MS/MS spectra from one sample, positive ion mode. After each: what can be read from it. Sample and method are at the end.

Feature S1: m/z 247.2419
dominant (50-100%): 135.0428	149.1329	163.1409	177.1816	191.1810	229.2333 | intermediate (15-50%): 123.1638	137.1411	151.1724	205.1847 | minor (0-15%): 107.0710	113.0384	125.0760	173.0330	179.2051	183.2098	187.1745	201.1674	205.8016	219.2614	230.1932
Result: Ion formula C18H31+; adduct and structure open. This scan alone may not settle the call. Much of the strong signal is not assigned to this ion. It comes off at 27.6 min.

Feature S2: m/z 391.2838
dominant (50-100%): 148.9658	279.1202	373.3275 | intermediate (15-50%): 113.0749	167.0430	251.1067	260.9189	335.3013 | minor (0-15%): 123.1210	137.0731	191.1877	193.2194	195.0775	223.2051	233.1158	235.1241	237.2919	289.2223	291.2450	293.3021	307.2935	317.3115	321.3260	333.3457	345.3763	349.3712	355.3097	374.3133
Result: Best ion formula, uncertain: C24H39O4+. This scan alone may not settle the call. Much of the strong signal is not assigned to this ion. It comes off at 27.4 min.

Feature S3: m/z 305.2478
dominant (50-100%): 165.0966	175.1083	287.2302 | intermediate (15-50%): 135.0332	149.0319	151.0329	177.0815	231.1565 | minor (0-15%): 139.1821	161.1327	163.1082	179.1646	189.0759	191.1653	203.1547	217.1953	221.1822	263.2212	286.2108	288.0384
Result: Best ion formula, uncertain: C20H33O2+. This scan alone may not settle the call. Much of the strong signal is not assigned to this ion. It comes off at 27.2 min.

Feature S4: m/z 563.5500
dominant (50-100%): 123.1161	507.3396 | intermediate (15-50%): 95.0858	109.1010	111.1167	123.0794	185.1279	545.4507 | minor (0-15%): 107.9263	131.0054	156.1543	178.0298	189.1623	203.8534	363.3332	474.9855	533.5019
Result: Best ion formula, uncertain: C36H71N2O2+. This scan alone may not settle the call. It comes off at 27.5 min.
Annotated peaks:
m/z 95.0858 C7H11+
m/z 109.1010 C8H13+
m/z 111.1167 C8H15+
m/z 123.0794 C8H11O+
m/z 123.1161 C9H15+
m/z 185.1279 C9H17N2O2+
m/z 189.1623 C14H21+
m/z 363.3332 C23H43N2O+
m/z 533.5019 C34H65N2O2+ (loss of C2H6)

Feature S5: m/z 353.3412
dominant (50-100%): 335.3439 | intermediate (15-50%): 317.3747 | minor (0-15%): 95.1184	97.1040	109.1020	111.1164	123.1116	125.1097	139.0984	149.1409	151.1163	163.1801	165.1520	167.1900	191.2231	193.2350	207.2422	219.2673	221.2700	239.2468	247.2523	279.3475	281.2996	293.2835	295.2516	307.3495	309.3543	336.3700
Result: Ion formula C23H45O2+; adduct and structure open. This scan alone may not settle the call. Much of the strong signal is not assigned to this ion. It comes off at 27.9 min.

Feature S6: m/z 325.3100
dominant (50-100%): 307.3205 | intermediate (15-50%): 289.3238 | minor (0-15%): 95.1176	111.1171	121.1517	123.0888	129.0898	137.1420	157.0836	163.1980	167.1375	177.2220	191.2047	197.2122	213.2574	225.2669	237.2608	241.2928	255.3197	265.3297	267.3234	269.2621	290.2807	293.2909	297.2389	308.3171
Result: Ion formula C21H41O2+; adduct and structure open. This scan alone may not settle the call. Much of the strong signal is not assigned to this ion. It comes off at 28.0 min.

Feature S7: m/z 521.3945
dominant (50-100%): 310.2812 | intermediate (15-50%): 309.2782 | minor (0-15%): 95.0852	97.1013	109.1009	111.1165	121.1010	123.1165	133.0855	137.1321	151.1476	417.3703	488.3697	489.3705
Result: Low-mass fragments fit 123.1165 C9H15+, 109.1009 C8H13+. It comes off at 27.8 min.

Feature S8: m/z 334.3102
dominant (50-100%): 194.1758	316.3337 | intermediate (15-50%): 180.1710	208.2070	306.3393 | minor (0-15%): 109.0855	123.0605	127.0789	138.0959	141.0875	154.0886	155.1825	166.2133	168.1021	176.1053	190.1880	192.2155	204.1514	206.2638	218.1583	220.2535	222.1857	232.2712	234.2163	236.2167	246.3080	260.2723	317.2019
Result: Ion formula C22H40NO+; adduct and structure open. This scan alone may not settle the call. Much of the strong signal is not assigned to this ion. It comes off at 26.9 min.

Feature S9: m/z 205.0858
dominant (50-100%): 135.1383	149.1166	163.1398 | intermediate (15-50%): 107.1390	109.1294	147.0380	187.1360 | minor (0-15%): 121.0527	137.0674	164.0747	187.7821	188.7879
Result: Ion formula C12H13O3+; adduct and structure open. This scan alone may not settle the call. Much of the strong signal is not assigned to this ion. It comes off at 27.4 min.

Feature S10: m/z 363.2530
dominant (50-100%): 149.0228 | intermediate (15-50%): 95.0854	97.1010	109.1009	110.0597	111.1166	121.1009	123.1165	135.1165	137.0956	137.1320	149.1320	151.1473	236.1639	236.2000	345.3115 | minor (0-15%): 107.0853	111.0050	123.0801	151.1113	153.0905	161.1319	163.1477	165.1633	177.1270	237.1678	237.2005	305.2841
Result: Likely formula C22H34O4 ([M+H]+, ion C22H35O4+). It comes off at 27.7 min.
Annotated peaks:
m/z 95.0854 C7H11+
m/z 97.1010 C7H13+
m/z 107.0853 C8H11+
m/z 109.1009 C8H13+
m/z 111.1166 C8H15+
m/z 121.1009 C9H13+
m/z 123.0801 C8H11O+
m/z 123.1165 C9H15+
m/z 135.1165 C10H15+
m/z 137.0956 C9H13O+
m/z 137.1320 C10H17+
m/z 149.0228 C8H5O3+
m/z 149.1320 C11H17+
m/z 151.1113 C10H15O+
m/z 151.1473 C11H19+
m/z 153.0905 C9H13O2+
m/z 161.1319 C12H17+
m/z 163.1477 C12H19+
m/z 165.1633 C12H21+
m/z 177.1270 C12H17O+

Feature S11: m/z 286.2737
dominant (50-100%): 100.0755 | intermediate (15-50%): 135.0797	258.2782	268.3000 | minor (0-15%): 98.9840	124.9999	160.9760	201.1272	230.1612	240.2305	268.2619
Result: Likely formula C17H35NO2 ([M+H]+, ion C17H36NO2+). It comes off at 27.1 min.
Annotated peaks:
m/z 100.0755 C5H10NO+
m/z 240.2305 C15H30NO+ (loss of C2H6O)
m/z 258.2782 C16H36NO+ (loss of CO)
m/z 268.2619 C17H34NO+ (loss of H2O)

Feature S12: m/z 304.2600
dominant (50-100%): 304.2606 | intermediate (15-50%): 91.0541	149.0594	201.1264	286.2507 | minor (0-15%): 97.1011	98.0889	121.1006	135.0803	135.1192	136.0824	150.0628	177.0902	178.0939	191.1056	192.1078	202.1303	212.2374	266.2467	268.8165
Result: Ion formula C18H35NNaO+; adduct and structure open. This ion alone may not settle the call. It comes off at 27.2 min.

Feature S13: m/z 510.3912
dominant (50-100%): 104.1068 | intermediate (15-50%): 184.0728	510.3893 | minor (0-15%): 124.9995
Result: Probably LPC O-18:0, C26H56NO6P, as [M+H]+. It comes off at 28.1 min.
Annotated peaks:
m/z 104.1068 C5H14NO+
m/z 124.9995 C2H6O4P+
m/z 184.0728 C5H15NO4P+
m/z 510.3893 precursor

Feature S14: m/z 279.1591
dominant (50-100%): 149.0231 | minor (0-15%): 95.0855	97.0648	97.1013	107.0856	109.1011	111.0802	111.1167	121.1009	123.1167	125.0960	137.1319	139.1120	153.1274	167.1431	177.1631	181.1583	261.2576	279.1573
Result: Likely formula C16H22O4 ([M+H]+, ion C16H23O4+). It comes off at 27.6 min.
Annotated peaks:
m/z 109.1011 C8H13+
m/z 149.0231 C8H5O3+
m/z 279.1573 precursor
Structure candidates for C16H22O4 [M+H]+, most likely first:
Dibutyl phthalate, CCCCOC(=O)c1ccccc1C(=O)OCCCC 30%
Diisobutyl phthalate, CC(C)COC(=O)c1ccccc1C(=O)OCC(C)C 7%
MEHP, CCCCC(CC)COC(=O)c1ccccc1C(=O)O 5%
none of these 58%

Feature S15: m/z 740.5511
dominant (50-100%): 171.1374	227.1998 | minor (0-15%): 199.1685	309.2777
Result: Tentatively CCCCCCCCCCCC(=O)OCCOCCOCCOCCOCCOCCOCCOCCOCCOC(=O)CCCCCCC or a related isomer (C38H74O12, [M+NH4]+). It comes off at 27.6 min.
Annotated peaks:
m/z 171.1374 C10H19O2+
m/z 199.1685 C12H23O2+
m/z 227.1998 C14H27O2+
Structure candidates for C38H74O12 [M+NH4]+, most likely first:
CCCCCCCCCCCC(=O)OCCOCCOCCOCCOCCOCCOCCOCCOCCOC(=O)CCCCCCC 50%
CCCCCCCCCCCC(=O)OCCOCCOCCOCCOCCOCCOCCOCCOCCOC(=O)C(CC)CCCC 6%
none of these 44%

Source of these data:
Species: Homo sapiens
MS platform: LTQ Orbitrap Velos
Method: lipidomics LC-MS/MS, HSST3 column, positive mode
Material: primary lung fibroblasts
Treatment: icMERS-CoV infection
Time: 48 h
Project: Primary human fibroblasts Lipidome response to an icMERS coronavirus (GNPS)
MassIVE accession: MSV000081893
